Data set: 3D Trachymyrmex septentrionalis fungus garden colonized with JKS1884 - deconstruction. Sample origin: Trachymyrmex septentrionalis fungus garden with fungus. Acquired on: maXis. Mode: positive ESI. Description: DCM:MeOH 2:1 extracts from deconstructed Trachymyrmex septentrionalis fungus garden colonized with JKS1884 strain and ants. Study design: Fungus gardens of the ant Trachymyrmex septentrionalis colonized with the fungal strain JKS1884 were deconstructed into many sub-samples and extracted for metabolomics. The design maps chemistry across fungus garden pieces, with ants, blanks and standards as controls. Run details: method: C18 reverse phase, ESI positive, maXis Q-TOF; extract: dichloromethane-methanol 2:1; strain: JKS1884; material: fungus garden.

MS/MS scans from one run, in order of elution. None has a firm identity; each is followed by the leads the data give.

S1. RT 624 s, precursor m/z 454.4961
{"peaks": [[140.1056, 47], [215.1230, 57], [226.2555, 50], [268.2993, 50, "C18H38N+"], [269.3029, 46], [282.3154, 274, "C19H40N+"], [283.3160, 59], [284.3295, 277], [285.3351, 74], [300.3260, 1000, "C19H42NO+"], [301.3235, 133], [308.3298, 90], [324.3239, 76], [367.3850, 50], [404.4354, 52], [452.4610, 47], [452.5173, 108], [454.4899, 96]]}
What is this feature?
Tentative composition C30H64NO+. This scan alone may not settle the call. Estimated probability 0.76.

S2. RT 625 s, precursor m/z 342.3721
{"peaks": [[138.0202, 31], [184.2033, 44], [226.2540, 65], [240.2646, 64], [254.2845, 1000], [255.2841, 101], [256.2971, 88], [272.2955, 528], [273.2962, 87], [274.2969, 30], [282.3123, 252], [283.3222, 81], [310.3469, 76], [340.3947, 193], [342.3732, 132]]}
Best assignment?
Ranked ion formulas (unconfirmed): C22H48NO+ (score 0.32, explains 37%).

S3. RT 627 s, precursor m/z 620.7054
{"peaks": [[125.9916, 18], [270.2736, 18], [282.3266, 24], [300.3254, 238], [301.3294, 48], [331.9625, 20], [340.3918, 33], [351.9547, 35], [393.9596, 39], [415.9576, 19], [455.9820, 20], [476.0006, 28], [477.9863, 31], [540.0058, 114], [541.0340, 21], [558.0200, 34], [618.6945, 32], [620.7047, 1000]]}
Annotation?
Likely inorganic or metal-containing ion. This scan alone may not settle the call. Estimated probability 0.78.

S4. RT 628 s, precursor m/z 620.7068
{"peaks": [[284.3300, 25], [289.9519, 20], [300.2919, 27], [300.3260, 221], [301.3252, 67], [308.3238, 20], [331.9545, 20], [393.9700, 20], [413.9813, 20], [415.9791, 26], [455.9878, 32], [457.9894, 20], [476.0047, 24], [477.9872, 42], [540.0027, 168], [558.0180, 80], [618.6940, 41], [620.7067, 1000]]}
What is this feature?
Likely inorganic or metal-containing ion. This scan alone may not settle the call. Estimated probability 0.78.

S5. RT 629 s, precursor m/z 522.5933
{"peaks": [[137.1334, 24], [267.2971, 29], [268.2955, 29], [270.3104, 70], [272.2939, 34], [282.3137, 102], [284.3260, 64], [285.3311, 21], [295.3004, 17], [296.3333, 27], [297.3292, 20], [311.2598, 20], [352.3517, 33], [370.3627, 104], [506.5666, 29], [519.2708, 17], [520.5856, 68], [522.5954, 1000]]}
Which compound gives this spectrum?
Tentative composition C36H76N+. This scan alone may not settle the call.

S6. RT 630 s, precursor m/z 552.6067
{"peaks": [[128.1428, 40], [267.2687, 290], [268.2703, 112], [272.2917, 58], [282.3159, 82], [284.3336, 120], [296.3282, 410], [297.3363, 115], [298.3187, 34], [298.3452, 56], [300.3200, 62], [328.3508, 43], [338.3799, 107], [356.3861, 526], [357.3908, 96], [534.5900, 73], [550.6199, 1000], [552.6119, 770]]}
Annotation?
Tentative composition C37H78NO+.

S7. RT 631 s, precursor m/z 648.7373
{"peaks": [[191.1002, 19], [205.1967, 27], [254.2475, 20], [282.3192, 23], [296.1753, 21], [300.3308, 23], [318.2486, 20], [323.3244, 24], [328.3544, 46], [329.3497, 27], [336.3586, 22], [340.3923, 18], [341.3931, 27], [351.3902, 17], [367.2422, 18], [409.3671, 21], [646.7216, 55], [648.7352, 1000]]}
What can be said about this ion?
Tentative composition C45H94N+.

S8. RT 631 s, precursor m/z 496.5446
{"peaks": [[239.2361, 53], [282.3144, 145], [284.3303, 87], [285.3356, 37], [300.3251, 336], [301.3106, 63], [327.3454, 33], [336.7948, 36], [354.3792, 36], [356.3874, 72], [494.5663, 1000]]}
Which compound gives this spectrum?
Tentative composition C33H70NO+. This scan alone may not settle the call. Much of the strong signal is not assigned to this ion.

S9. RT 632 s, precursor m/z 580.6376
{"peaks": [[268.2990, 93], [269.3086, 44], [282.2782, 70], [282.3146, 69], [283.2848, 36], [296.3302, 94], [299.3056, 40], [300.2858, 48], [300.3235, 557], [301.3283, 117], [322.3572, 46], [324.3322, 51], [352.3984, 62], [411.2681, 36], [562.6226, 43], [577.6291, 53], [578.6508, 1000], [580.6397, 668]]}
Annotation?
Composition C39H82NO+; not identified further. This scan alone may not settle the call.

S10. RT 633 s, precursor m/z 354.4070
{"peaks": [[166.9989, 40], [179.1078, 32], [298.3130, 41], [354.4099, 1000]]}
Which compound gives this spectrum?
Tentative composition C24H52N+. This scan alone may not settle the call.

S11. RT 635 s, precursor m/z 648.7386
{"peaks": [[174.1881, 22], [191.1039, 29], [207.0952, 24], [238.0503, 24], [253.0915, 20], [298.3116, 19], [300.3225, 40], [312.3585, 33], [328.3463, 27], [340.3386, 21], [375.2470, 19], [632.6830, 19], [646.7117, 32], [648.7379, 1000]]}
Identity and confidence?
Tentative composition C45H94N+. This scan alone may not settle the call.

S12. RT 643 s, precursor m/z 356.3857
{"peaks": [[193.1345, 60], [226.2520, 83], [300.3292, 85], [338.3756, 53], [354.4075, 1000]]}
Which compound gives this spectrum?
Tentative composition C23H50NO+. May be an in-source fragment. Much of the strong signal is not assigned to this ion.

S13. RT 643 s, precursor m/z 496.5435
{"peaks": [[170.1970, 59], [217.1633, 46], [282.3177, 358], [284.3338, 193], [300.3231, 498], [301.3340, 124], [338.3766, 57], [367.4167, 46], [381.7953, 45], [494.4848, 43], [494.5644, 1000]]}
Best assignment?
Tentative composition C33H70NO+. This scan alone may not settle the call. Much of the strong signal is not assigned to this ion.

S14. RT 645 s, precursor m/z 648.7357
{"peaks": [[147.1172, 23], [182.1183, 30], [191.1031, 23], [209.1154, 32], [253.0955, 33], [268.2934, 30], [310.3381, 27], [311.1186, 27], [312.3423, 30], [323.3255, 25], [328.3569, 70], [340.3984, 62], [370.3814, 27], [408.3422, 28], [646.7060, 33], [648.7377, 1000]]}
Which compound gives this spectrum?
Tentative composition C45H94N+. This scan alone may not settle the call.

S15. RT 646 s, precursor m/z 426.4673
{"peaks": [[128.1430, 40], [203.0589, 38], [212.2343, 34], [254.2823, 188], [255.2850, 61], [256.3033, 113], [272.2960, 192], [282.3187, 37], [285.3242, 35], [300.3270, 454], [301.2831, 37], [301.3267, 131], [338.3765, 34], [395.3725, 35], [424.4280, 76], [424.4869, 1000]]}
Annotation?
Tentative composition C28H60NO+. This scan alone may not settle the call.

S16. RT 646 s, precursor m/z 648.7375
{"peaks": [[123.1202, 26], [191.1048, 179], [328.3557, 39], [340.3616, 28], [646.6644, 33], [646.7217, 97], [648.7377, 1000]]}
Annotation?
Tentative composition C45H94N+.

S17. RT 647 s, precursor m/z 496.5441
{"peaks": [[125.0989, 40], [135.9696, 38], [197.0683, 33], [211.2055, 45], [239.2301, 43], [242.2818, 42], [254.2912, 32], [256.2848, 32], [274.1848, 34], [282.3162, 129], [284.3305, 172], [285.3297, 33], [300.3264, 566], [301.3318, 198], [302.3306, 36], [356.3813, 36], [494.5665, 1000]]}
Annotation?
Composition C33H70NO+; not identified further.

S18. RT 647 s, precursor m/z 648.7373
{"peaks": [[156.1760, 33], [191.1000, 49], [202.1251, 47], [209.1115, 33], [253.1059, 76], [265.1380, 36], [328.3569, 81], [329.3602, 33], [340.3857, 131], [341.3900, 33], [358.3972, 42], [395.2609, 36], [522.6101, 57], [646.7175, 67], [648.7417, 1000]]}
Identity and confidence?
Tentative composition C45H94N+. This scan alone may not settle the call.

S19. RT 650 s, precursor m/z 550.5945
{"peaks": [[256.3026, 28], [267.2687, 344, "C18H35O+"], [268.2654, 55, "C17H34NO+"], [284.3381, 56], [285.3323, 31], [286.1013, 30], [296.3304, 373, "C20H42N+"], [297.3304, 111], [298.3522, 53], [300.3248, 92], [324.3783, 43], [340.3918, 74], [356.3883, 448, "C23H50NO+"], [357.3985, 44], [534.5939, 107], [535.5983, 35], [548.6035, 61], [550.5908, 1000, "C37H76NO+ (precursor)"]]}
Which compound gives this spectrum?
Tentative composition C37H76NO+. This scan alone may not settle the call. Estimated probability 0.76.

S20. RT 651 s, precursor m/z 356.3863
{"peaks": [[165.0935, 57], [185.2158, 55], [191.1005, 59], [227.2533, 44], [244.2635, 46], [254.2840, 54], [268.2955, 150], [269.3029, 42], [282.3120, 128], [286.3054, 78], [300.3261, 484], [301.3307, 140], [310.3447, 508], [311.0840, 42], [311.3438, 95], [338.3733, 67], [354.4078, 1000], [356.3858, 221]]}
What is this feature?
Precursor loses C2H6O to 310.3447, C4H8 to 300.3261.

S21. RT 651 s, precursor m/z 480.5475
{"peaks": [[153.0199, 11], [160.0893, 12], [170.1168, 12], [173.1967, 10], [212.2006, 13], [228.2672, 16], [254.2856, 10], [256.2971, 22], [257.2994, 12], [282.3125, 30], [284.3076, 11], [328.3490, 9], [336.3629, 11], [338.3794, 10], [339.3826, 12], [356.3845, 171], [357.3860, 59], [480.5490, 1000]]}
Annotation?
Tentative composition C33H70N+. This scan alone may not settle the call.

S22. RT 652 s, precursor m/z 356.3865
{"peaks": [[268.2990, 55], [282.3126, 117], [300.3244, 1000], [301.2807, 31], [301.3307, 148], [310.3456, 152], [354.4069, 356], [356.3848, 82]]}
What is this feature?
Precursor loses C2H6O to 310.3456, C4H8 to 300.3244.

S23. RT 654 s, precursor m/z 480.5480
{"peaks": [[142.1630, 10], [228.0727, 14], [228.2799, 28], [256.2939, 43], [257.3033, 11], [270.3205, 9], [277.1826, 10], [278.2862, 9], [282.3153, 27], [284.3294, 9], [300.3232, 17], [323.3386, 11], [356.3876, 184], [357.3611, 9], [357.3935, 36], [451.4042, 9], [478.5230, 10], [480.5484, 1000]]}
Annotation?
Tentative composition C33H70N+. This scan alone may not settle the call.

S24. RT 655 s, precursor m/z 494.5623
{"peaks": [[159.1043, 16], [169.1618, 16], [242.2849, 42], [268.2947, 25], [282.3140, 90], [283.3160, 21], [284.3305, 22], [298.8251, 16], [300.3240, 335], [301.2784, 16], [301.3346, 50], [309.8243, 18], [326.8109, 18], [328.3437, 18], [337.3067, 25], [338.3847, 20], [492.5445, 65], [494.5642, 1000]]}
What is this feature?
Tentative composition C34H72N+. This scan alone may not settle the call.

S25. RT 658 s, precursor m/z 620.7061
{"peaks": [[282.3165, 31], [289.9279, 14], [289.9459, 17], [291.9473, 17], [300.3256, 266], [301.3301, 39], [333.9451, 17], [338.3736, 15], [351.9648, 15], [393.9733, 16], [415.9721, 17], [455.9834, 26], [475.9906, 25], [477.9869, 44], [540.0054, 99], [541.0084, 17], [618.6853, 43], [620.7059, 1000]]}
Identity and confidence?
Likely inorganic or metal-containing ion. This scan alone may not settle the call. Estimated probability 0.78.
